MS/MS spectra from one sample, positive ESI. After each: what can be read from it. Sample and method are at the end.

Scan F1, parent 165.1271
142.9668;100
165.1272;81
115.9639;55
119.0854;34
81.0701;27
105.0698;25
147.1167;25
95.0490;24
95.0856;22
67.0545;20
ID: The ion is C11H17O+. RT 396 s.
Peak formulas, by exact mass: 67.0545 = C5H7+ (C6H10O lost); 81.0701 = C6H9+ (C5H8O lost); 95.0490 = C6H7O+ (C5H10 lost); 95.0856 = C7H11+ (C4H6O lost); 105.0698 = C8H9+ (C3H8O lost); 119.0854 = C9H11+ (C2H6O lost); 147.1167 = C11H15+ (H2O lost); 165.1272 = C11H17O+ (precursor)

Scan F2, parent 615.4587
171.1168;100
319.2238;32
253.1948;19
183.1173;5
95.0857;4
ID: Low-mass fragments fit 171.1168 C13H15+. Ranked ion formulas (unconfirmed): C36H64NaO6+ 0.26. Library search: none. RT 411 s.

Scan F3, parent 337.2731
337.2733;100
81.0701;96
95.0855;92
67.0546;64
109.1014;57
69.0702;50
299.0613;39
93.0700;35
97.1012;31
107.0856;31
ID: Tentatively the lipid MG 18:2 (C21H38O4, [M+H-H2O]+). RT 406 s.
Peak formulas, by exact mass: 67.0546 = C5H7+; 69.0702 = C5H9+; 81.0701 = C6H9+; 93.0700 = C7H9+; 95.0855 = C7H11+; 97.1012 = C7H13+; 107.0856 = C8H11+; 109.1014 = C8H13+; 337.2733 = C21H37O3+ (precursor)

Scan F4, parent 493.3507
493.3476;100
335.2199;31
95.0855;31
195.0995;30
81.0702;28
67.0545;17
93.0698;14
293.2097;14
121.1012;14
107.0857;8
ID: Low-mass fragments fit 121.1012 C9H13+, 107.0857 C8H11+, 95.0855 C7H11+, 93.0698 C7H9+, 81.0702 C6H9+, 67.0545 C5H7+. Formula: undetermined. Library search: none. RT 399 s.

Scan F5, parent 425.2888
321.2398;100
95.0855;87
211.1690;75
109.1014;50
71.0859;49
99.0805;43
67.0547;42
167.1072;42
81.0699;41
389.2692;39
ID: Ion formula probably C24H41O6+. RT 394 s.
Peak formulas, by exact mass: 67.0547 = C5H7+; 71.0859 = C5H11+; 81.0699 = C6H9+; 95.0855 = C7H11+; 99.0805 = C6H11O+; 109.1014 = C8H13+; 167.1072 = C10H15O2+; 211.1690 = C13H23O2+; 389.2692 = C24H37O4+ (2 H2O lost)

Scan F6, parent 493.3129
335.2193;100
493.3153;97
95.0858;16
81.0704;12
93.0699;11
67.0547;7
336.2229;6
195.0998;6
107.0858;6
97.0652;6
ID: Low-mass fragments fit 107.0858 C8H11+, 97.0652 C6H9O+, 95.0858 C7H11+, 93.0699 C7H9+, 81.0704 C6H9+. Formula: undetermined. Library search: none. RT 380 s.

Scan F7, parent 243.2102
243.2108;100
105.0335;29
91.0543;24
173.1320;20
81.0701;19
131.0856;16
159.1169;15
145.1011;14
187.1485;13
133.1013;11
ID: The ion is C18H27+. RT 408 s.
Peak formulas, by exact mass: 81.0701 = C6H9+; 91.0543 = C7H7+; 131.0856 = C10H11+; 133.1013 = C10H13+; 145.1011 = C11H13+ (C7H14 lost); 159.1169 = C12H15+ (C6H12 lost); 173.1320 = C13H17+ (C5H10 lost); 187.1485 = C14H19+ (C4H8 lost); 243.2108 = C18H27+ (precursor)

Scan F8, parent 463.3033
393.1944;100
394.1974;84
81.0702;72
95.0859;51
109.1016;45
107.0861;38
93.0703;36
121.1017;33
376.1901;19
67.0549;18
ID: Low-mass fragments fit 109.1016 C8H13+, 95.0859 C7H11+, 93.0703 C7H9+, 81.0702 C6H9+. Formula: undetermined. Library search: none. RT 418 s.

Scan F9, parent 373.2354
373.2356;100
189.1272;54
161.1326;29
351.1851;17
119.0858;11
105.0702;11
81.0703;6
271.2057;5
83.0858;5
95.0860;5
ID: Low-mass fragments fit 161.1326 C12H17+, 119.0858 C9H11+, 105.0702 C8H9+, 95.0860 C7H11+, 83.0858 C6H11+, 81.0703 C6H9+. Formula: undetermined. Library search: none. RT 392 s.

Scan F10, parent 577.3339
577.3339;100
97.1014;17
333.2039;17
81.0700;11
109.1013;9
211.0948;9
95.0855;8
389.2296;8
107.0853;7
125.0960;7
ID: Ion formula probably C30H50NaO9+. RT 391 s.
Peak formulas, by exact mass: 81.0700 = C6H9+; 95.0855 = C7H11+; 97.1014 = C7H13+; 107.0853 = C8H11+; 109.1013 = C8H13+; 125.0960 = C8H13O+; 211.0948 = C9H16NaO4+; 333.2039 = C18H30NaO4+; 389.2296 = C21H34NaO5+; 577.3339 = C30H50NaO9+ (precursor)

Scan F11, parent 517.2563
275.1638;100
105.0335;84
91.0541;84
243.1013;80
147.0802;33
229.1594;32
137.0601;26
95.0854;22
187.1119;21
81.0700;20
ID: Ranked ion formulas (unconfirmed): C24H41N2O8S+ 0.59. Top candidate: [M+H]+ of C24H40N2O8S. Under C24H41N2O8S+: fragments: 275.1638 C17H23O3+, 229.1594 C16H21O+, 187.1119 C13H15O+, 147.0802 C10H11O+, 137.0601 C8H9O2+, 105.0335 C7H5O+, 95.0854 C7H11+, 91.0541 C7H7+, 81.0700 C6H9+. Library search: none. RT 390 s.

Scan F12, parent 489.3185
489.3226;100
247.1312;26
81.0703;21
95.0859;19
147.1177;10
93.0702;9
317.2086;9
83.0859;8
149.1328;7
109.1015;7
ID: Low-mass fragments fit 149.1328 C11H17+, 109.1015 C8H13+, 95.0859 C7H11+, 93.0702 C7H9+, 83.0859 C6H11+, 81.0703 C6H9+. Formula: undetermined. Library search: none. RT 403 s.

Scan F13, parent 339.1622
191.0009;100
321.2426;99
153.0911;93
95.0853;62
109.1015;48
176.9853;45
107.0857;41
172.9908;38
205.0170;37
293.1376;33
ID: Low-mass fragments fit 153.0911 C9H13O2+, 109.1015 C8H13+, 107.0857 C8H11+, 95.0853 C7H11+. Formula: undetermined. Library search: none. RT 399 s.

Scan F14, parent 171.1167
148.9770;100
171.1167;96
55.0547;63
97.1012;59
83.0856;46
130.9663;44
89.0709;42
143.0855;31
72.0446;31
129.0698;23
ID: Ion formula probably C13H15+. RT 396 s.

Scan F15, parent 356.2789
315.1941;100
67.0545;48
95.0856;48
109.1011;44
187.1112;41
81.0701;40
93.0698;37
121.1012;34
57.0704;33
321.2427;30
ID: Likely formula C20H34O4 ([M+NH4]+, ion C20H38NO4+). RT 385 s.
Peak formulas, by exact mass: 57.0704 = C4H9+; 67.0545 = C5H7+; 81.0701 = C6H9+; 93.0698 = C7H9+; 95.0856 = C7H11+; 109.1011 = C8H13+; 121.1012 = C9H13+; 187.1112 = C13H15O+; 321.2427 = C20H33O3+ (H2O + NH3 lost)

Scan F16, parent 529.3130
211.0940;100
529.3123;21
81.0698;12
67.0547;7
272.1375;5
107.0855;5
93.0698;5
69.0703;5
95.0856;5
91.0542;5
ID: Low-mass fragments fit 107.0855 C8H11+, 93.0698 C7H9+, 81.0698 C6H9+, 67.0547 C5H7+. Ranked ion formulas (unconfirmed): C29H46NaO7+ 0.30. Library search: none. RT 384 s.

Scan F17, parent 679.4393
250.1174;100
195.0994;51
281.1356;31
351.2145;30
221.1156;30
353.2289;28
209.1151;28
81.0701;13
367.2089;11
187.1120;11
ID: Low-mass fragments fit 81.0701 C6H9+. Formula: undetermined. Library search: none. RT 380 s.

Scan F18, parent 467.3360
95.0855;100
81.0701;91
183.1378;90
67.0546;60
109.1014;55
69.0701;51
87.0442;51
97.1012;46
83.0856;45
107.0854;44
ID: Ranked ion formulas (unconfirmed): C27H47O6+ 0.89. Top candidate: [M+H]+ of C27H46O6. Under C27H47O6+: assigned ions: 183.1378 C11H19O2+, 109.1014 C8H13+, 107.0854 C8H11+, 97.1012 C7H13+, 95.0855 C7H11+, 87.0442 C4H7O2+, 83.0856 C6H11+, 81.0701 C6H9+, 69.0701 C5H9+, 67.0546 C5H7+. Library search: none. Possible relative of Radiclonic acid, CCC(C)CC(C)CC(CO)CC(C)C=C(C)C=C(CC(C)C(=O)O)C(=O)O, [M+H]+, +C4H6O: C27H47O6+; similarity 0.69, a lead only. RT 402 s.

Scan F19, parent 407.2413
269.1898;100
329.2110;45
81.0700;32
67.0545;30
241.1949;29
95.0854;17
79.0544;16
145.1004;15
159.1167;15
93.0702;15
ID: Low-mass fragments fit 159.1167 C12H15+, 95.0854 C7H11+, 93.0702 C7H9+, 81.0700 C6H9+, 79.0544 C6H7+, 67.0545 C5H7+. Ranked ion formulas (unconfirmed): C23H35O6+ 0.50. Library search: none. RT 398 s.

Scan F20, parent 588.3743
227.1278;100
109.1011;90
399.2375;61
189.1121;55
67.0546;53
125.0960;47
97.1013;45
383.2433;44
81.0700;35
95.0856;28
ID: Ion formula probably C30H54NO10+. RT 388 s.
Peak formulas, by exact mass: 67.0546 = C5H7+; 81.0700 = C6H9+; 95.0856 = C7H11+; 97.1013 = C7H13+; 109.1011 = C8H13+; 125.0960 = C8H13O+; 189.1121 = C9H17O4+; 227.1278 = C12H19O4+; 383.2433 = C21H35O6+; 399.2375 = C21H35O7+

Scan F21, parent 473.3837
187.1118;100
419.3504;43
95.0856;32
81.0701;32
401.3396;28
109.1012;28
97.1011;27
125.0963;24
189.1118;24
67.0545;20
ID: Low-mass fragments fit 125.0963 C8H13O+, 109.1012 C8H13+, 97.1011 C7H13+, 95.0856 C7H11+, 81.0701 C6H9+, 67.0545 C5H7+. Ranked ion formulas (unconfirmed): C28H49N4O2+ 0.27. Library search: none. RT 418 s.

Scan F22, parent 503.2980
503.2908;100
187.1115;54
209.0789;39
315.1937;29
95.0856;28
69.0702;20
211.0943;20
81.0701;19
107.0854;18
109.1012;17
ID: Low-mass fragments fit 109.1012 C8H13+, 107.0854 C8H11+, 95.0856 C7H11+, 81.0701 C6H9+, 69.0702 C5H9+. Ranked ion formulas (unconfirmed): C27H44NaO7+ 0.09. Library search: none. RT 401 s.

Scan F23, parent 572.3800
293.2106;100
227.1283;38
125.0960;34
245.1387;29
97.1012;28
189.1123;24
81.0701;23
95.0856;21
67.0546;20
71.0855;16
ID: Likely formula C30H50O9 ([M+NH4]+, ion C30H54NO9+). A better scan would help confirm this. RT 394 s.
Peak formulas, by exact mass: 67.0546 = C5H7+; 71.0855 = C5H11+; 81.0701 = C6H9+; 95.0856 = C7H11+; 97.1012 = C7H13+; 125.0960 = C8H13O+; 189.1123 = C9H17O4+; 227.1283 = C12H19O4+; 245.1387 = C12H21O5+; 293.2106 = C18H29O3+

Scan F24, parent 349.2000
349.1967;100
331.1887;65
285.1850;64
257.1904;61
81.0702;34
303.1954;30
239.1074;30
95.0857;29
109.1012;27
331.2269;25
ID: Likely formula C20H28O5 ([M+H]+, ion C20H29O5+). RT 407 s.
Possible structures for C20H28O5 [M+H]+ (probability): Gibberellin A53, C=C1CC23CC1(O)CCC2C1(C)CCCC(C)(C(=O)O)C1C3C(=O)O 8%; C=C1CC23CC1CCC2C1(CO)CCCC(C)(C(=O)O)C1C3C(=O)O 6%; Gibberellin A14, C=C1CC23CC1CCC2C1(C)CCC(O)C(C)(C(=O)O)C1C3C(=O)O 5%; other 81%
Peak formulas, by exact mass: 81.0702 = C6H9+; 95.0857 = C7H11+; 109.1012 = C8H13+; 257.1904 = C18H25O+ (C2H4O4 lost); 285.1850 = C19H25O2+ (CH2O2 + H2O lost); 303.1954 = C19H27O3+ (CH2O2 lost); 349.1967 = C20H29O5+ (precursor)

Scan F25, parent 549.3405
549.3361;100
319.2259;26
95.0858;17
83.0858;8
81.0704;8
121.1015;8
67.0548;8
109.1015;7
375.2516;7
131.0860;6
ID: Low-mass fragments fit 121.1015 C9H13+, 109.1015 C8H13+, 95.0858 C7H11+, 83.0858 C6H11+. Formula: undetermined. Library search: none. RT 419 s.

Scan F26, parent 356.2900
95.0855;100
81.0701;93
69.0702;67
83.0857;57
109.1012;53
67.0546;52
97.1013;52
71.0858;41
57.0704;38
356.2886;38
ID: Ranked ion formulas (unconfirmed): C19H38N3O3+ 0.54. Top candidate: [M+H]+ of C19H37N3O3. Under C19H38N3O3+: fragment formulas: 109.1012 C8H13+, 97.1013 C7H13+, 95.0855 C7H11+, 83.0857 C6H11+, 81.0701 C6H9+, 71.0858 C5H11+, 69.0702 C5H9+, 67.0546 C5H7+, 57.0704 C4H9+. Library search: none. RT 407 s.

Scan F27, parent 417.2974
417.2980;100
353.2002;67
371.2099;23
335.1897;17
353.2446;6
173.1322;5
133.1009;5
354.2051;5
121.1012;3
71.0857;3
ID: Low-mass fragments fit 173.1322 C13H17+, 133.1009 C10H13+, 121.1012 C9H13+. Formula: undetermined. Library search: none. RT 414 s.

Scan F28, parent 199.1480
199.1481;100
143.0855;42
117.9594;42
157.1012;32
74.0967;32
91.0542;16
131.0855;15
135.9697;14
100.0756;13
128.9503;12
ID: Ion formula probably C15H19+. RT 390 s.
Peak formulas, by exact mass: 91.0542 = C7H7+; 131.0855 = C10H11+ (C5H8 lost); 143.0855 = C11H11+ (C4H8 lost); 157.1012 = C12H13+ (C3H6 lost); 199.1481 = C15H19+ (precursor)

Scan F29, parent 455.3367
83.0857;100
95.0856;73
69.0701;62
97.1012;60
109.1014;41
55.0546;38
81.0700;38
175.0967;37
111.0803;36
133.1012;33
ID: Ranked ion formulas (unconfirmed): C26H47O6+ 0.64. Top candidate: [M+H]+ of C26H46O6. Under C26H47O6+: fragments: 175.0967 C8H15O4+, 133.1012 C10H13+, 111.0803 C7H11O+, 109.1014 C8H13+, 97.1012 C7H13+, 95.0856 C7H11+, 83.0857 C6H11+, 81.0700 C6H9+, 69.0701 C5H9+, 55.0546 C4H7+. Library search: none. RT 398 s.

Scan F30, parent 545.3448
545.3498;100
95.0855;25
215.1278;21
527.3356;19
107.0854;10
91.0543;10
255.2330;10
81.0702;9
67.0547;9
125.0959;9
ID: Neutral losses: H2O to 527.3356. Ranked ion formulas (unconfirmed): C32H49O7+ 0.63; C31H46N4NaO3+ 0.11. Under C32H49O7+: main product ions: 527.3356 C32H47O6+, 215.1278 C11H19O4+, 125.0959 C8H13O+, 107.0854 C8H11+, 95.0855 C7H11+, 91.0543 C7H7+, 81.0702 C6H9+, 67.0547 C5H7+. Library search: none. RT 387 s.

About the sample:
Acquired on: Q Exactive
Preparation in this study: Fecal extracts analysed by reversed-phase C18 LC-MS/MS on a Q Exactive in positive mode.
Run type: medium control
Data set: ONR Primary - Rat - fecal
Accession: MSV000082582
